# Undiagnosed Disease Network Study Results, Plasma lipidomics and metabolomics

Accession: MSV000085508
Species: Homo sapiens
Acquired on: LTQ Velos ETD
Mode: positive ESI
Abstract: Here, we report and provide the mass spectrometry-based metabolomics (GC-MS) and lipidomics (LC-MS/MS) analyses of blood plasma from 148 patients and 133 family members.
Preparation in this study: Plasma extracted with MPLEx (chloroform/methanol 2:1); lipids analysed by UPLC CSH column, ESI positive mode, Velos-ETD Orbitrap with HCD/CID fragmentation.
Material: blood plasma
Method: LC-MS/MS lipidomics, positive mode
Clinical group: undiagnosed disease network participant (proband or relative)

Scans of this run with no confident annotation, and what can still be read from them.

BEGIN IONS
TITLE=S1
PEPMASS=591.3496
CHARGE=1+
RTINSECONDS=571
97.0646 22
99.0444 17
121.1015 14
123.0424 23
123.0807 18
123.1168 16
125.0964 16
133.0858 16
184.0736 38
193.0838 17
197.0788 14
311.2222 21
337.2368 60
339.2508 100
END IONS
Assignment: Candidate ion formulas, none certain: C31H52NaO9+, score 0.17. Low-mass fragments fit 125.0964 C8H13O+, 123.1168 C9H15+, 123.0807 C8H11O+, 121.1015 C9H13+, 99.0444 C5H7O2+.

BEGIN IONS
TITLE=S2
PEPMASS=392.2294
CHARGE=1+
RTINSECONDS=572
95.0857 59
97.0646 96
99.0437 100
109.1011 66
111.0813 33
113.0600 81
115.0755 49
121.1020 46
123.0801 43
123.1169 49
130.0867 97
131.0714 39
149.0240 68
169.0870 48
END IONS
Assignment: Candidate ion formulas, none certain: C18H34NO8+, score 0.10. Low-mass fragments fit 130.0867 C6H12NO2+, 123.1169 C9H15+, 121.1020 C9H13+, 115.0755 C6H11O2+, 113.0600 C6H9O2+, 111.0813 C7H11O+, 109.1011 C8H13+, 95.0857 C7H11+.

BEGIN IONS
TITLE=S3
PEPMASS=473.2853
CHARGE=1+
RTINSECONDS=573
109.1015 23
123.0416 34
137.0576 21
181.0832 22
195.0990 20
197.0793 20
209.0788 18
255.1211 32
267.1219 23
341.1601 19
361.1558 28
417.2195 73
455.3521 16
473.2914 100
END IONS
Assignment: Low-mass fragments fit 109.1015 C8H13+.

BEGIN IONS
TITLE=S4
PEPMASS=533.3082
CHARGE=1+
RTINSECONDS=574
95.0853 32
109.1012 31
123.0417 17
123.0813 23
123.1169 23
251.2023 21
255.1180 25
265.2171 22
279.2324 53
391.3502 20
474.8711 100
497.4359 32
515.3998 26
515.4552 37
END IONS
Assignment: Tentative composition C30H45O8+. This scan alone may not settle the call.

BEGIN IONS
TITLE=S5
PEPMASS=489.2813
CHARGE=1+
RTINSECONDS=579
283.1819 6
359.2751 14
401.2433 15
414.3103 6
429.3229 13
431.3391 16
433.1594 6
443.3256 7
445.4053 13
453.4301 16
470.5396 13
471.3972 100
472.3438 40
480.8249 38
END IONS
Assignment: Tentative composition C26H42NaO7+. This scan alone may not settle the call.

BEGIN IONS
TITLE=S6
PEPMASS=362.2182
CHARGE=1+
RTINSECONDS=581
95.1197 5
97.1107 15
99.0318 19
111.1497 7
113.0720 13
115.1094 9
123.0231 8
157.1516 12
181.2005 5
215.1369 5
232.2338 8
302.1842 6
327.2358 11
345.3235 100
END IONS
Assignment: The ion is C17H32NO7+. This scan alone may not settle the call.

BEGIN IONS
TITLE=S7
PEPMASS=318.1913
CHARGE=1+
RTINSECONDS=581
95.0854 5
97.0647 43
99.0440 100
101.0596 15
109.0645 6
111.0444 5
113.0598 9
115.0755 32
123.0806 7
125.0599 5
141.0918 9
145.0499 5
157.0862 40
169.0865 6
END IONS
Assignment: Likely formula C15H24O6 ([M+NH4]+, ion C15H28NO6+). (p = 0.88).
Fragment ions: m/z 169.0865 C9H13O3+; m/z 157.0862 C8H13O3+; m/z 145.0499 C6H9O4+; m/z 141.0918 C8H13O2+; m/z 125.0599 C7H9O2+; m/z 123.0806 C8H11O+; m/z 115.0755 C6H11O2+; m/z 113.0598 C6H9O2+; m/z 111.0444 C6H7O2+; m/z 109.0645 C7H9O+; m/z 101.0596 C5H9O2+; m/z 99.0440 C5H7O2+; m/z 97.0647 C6H9O+; m/z 95.0854 C7H11+
Ranked candidates for C15H24O6 [M+NH4]+: CC=COC1C(C2COC(C)(C)O2)OC2OC(C)(C)OC21 (11%); not listed (89%)

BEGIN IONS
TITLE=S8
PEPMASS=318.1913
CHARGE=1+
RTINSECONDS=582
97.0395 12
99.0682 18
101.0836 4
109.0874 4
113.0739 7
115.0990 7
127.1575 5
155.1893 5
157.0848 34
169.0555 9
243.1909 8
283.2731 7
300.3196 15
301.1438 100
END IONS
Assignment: The ion is C15H28NO6+. This scan alone may not settle the call. Much of the strong signal is not assigned to this ion.

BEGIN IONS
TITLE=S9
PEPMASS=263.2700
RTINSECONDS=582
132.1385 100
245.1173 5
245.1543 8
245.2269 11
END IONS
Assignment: Tentative composition C14H35N2O2+. (p = 0.74).
Fragment ions: m/z 132.1385 C7H18NO+

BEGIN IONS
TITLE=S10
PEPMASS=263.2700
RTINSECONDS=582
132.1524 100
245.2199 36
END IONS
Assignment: Tentative composition C14H35N2O2+. This scan alone may not settle the call. Much of the strong signal is not assigned to this ion.

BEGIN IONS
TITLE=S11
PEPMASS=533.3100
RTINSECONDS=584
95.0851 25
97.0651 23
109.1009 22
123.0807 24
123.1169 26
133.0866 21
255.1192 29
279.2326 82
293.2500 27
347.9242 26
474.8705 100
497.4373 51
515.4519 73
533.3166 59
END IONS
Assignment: Tentative composition C30H45O8+. This scan alone may not settle the call.

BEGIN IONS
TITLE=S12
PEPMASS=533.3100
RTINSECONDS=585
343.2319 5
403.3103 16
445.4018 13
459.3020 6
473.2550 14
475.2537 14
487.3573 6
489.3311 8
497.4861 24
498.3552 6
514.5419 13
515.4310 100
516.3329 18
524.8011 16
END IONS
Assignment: Tentative composition C30H45O8+. This scan alone may not settle the call.

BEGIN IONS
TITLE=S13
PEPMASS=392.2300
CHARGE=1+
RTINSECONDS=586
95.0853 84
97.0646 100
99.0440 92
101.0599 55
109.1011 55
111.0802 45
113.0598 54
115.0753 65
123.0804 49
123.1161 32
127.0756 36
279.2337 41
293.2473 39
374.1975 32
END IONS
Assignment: Low-mass fragments fit 127.0756 C7H11O2+, 123.1161 C9H15+, 113.0598 C6H9O2+, 109.1011 C8H13+, 101.0599 C5H9O2+, 99.0440 C5H7O2+, 95.0853 C7H11+.

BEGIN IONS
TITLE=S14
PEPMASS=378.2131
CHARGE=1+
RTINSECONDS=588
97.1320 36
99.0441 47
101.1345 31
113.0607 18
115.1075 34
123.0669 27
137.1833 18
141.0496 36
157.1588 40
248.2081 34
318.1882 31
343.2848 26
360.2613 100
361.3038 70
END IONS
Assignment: Tentative composition C17H32NO8+. This scan alone may not settle the call.

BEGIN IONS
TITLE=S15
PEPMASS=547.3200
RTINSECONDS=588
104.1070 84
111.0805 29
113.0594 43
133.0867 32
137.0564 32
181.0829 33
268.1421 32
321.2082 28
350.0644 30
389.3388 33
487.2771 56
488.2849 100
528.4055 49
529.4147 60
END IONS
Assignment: Low-mass fragments fit 133.0867 C6H13O3+, 111.0805 C7H11O+, 104.1070 C5H14NO+.

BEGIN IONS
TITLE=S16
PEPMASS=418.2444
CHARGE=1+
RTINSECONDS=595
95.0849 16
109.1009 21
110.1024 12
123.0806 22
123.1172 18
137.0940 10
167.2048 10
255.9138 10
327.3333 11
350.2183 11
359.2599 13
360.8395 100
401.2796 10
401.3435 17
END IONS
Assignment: Low-mass fragments fit 123.1172 C9H15+, 123.0806 C8H11O+, 109.1009 C8H13+, 95.0849 C7H11+.

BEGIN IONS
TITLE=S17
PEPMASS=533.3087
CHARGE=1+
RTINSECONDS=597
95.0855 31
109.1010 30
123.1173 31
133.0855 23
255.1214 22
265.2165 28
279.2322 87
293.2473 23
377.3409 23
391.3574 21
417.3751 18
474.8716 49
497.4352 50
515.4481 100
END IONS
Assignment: Tentative composition C30H45O8+. This scan alone may not settle the call. (p = 0.69).
Fragment ions: m/z 293.2473 C19H33O2+; m/z 279.2322 C18H31O2+; m/z 265.2165 C17H29O2+; m/z 123.1173 C9H15+; m/z 109.1010 C8H13+; m/z 95.0855 C7H11+

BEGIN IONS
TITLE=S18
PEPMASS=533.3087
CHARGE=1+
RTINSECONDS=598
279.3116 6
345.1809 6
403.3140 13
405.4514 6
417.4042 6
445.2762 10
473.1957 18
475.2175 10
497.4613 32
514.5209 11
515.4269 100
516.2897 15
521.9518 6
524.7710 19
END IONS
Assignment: Tentative composition C30H45O8+. This scan alone may not settle the call.

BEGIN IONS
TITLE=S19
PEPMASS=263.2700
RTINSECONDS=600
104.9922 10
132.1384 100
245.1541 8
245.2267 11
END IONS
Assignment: Tentative composition C14H35N2O2+. (p = 0.74).
Fragment ions: m/z 132.1384 C7H18NO+

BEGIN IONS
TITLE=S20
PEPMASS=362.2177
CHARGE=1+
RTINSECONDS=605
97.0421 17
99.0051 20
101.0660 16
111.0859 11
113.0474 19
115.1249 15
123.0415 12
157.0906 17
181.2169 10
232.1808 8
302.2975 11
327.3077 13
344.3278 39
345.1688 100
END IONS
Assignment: The ion is C17H32NO7+. This scan alone may not settle the call.

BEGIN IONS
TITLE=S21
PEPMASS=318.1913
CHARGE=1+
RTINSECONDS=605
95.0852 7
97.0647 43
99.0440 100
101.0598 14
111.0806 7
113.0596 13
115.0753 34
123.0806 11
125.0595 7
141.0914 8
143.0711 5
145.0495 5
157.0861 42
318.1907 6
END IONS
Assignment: Likely formula C15H24O6 ([M+NH4]+, ion C15H28NO6+). (p = 0.88).
Fragment ions: m/z 318.1907 precursor; m/z 157.0861 C8H13O3+; m/z 145.0495 C6H9O4+; m/z 143.0711 C7H11O3+; m/z 141.0914 C8H13O2+; m/z 125.0595 C7H9O2+; m/z 123.0806 C8H11O+; m/z 115.0753 C6H11O2+; m/z 113.0596 C6H9O2+; m/z 111.0806 C7H11O+; m/z 101.0598 C5H9O2+; m/z 99.0440 C5H7O2+; m/z 97.0647 C6H9O+; m/z 95.0852 C7H11+
Ranked candidates for C15H24O6 [M+NH4]+: CC=COC1C(C2COC(C)(C)O2)OC2OC(C)(C)OC21 (11%); not listed (89%)

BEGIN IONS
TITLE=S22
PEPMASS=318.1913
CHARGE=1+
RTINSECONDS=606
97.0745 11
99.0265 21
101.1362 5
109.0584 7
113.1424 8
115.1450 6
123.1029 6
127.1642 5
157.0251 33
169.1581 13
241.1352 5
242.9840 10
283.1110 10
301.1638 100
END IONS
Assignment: Likely formula C15H24O6 ([M+NH4]+, ion C15H28NO6+). This scan alone may not settle the call. (p = 0.84).
Fragment ions: m/z 301.1638 C15H25O6+; m/z 169.1581 C11H21O+
Ranked candidates for C15H24O6 [M+NH4]+: CC=COC1C(C2COC(C)(C)O2)OC2OC(C)(C)OC21 (10%); not listed (90%)

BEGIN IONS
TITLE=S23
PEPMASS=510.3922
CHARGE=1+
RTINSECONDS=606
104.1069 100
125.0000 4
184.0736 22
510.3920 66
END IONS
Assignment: Probably LPC O-18:0, C26H56NO6P, as [M+H]+. (p = 0.76).
Fragment ions: m/z 510.3920 precursor; m/z 184.0736 C5H15NO4P+; m/z 125.0000 C2H6O4P+; m/z 104.1069 C5H14NO+

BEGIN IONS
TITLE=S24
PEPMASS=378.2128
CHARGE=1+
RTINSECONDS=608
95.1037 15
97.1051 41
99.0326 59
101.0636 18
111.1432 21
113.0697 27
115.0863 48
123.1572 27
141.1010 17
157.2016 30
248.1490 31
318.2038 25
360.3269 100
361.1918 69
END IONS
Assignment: Tentative composition C17H32NO8+. This scan alone may not settle the call.

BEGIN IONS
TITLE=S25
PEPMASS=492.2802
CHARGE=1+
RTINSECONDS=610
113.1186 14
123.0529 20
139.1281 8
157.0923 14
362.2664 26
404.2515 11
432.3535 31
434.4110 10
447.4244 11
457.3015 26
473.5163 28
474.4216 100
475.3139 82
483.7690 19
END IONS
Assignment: The ion is C23H42NO10+. This scan alone may not settle the call.

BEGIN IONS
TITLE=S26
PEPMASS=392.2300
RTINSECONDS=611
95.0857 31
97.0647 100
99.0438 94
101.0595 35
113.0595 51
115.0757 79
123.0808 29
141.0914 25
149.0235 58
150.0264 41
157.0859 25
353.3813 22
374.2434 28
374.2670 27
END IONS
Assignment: Tentative composition C18H34NO8+. This scan alone may not settle the call. (p = 0.67).
Fragment ions: m/z 157.0859 C8H13O3+; m/z 149.0235 C8H5O3+; m/z 141.0914 C8H13O2+; m/z 123.0808 C8H11O+; m/z 115.0757 C6H11O2+; m/z 113.0595 C6H9O2+; m/z 101.0595 C5H9O2+; m/z 99.0438 C5H7O2+; m/z 97.0647 C6H9O+; m/z 95.0857 C7H11+

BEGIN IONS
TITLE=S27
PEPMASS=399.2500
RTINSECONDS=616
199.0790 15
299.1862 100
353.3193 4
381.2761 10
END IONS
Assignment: The ion is C18H40O7P+. This scan alone may not settle the call.

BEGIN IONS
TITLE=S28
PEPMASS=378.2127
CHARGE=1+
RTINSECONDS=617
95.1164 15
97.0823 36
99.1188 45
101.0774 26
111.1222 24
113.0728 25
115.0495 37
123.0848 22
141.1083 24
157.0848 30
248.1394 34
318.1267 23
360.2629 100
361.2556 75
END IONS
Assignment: Low-mass fragments fit 115.0495 C4H7N2O2+.

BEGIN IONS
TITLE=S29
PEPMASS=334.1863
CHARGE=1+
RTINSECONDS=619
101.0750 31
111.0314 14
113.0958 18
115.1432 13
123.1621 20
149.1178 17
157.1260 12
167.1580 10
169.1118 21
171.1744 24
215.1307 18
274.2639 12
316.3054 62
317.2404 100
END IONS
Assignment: Low-mass fragments fit 171.1744 C11H23O+, 149.1178 C7H17O3+.
